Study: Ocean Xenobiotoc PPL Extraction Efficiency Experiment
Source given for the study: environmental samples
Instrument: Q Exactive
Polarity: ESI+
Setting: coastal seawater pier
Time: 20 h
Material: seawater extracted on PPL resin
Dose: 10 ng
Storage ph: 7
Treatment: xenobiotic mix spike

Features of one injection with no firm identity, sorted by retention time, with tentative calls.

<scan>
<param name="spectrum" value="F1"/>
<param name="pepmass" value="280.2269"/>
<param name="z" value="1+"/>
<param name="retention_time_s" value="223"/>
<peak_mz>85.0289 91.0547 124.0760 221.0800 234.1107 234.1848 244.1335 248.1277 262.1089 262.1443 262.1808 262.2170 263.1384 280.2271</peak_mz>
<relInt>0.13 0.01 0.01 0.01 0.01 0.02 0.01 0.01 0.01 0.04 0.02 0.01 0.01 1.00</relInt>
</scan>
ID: Best ion formula, uncertain: C17H30NO2+.
Peak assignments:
  85.0289 = C4H5O2+
  91.0547 = C7H7+
  124.0760 = C7H10NO+
  234.1848 = C15H24NO+ (loss of C2H6O)
  262.2170 = C17H28NO+ (loss of H2O)
  280.2271 = C17H30NO2+ (precursor)

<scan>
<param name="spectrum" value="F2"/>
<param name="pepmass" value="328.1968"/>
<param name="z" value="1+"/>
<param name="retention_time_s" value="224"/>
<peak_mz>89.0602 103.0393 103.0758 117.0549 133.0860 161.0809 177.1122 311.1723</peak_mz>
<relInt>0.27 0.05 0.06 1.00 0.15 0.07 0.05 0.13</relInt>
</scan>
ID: [M+NH4]+ of C13H26O8; a weak lead is COC(=O)COCCOCCOCCOCCOCCO or something close to it.
Ranked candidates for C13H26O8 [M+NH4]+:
  COC(=O)COCCOCCOCCOCCOCCO, p=24%
  something else, p=76%
Peak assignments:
  89.0602 = C4H9O2+
  103.0393 = C4H7O3+
  103.0758 = C5H11O2+
  117.0549 = C5H9O3+
  161.0809 = C7H13O4+
  177.1122 = C8H17O4+

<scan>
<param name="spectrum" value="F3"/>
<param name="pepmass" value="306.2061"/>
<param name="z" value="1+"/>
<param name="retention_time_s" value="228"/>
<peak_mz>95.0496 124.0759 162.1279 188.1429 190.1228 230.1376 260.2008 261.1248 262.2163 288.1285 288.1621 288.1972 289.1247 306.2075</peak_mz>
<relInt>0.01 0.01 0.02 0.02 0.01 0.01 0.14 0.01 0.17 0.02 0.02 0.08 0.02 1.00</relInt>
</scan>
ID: C18H28NO3+; most likely C18H27NO3 as [M+H]+. No structure assigned.
Peak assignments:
  95.0496 = C6H7O+
  124.0759 = C7H10NO+
  162.1279 = C11H16N+
  188.1429 = C13H18N+
  190.1228 = C12H16NO+
  260.2008 = C17H26NO+ (loss of CH2O2)
  262.2163 = C17H28NO+ (loss of CO2)
  288.1972 = C18H26NO2+ (loss of H2O)
  306.2075 = C18H28NO3+ (precursor)
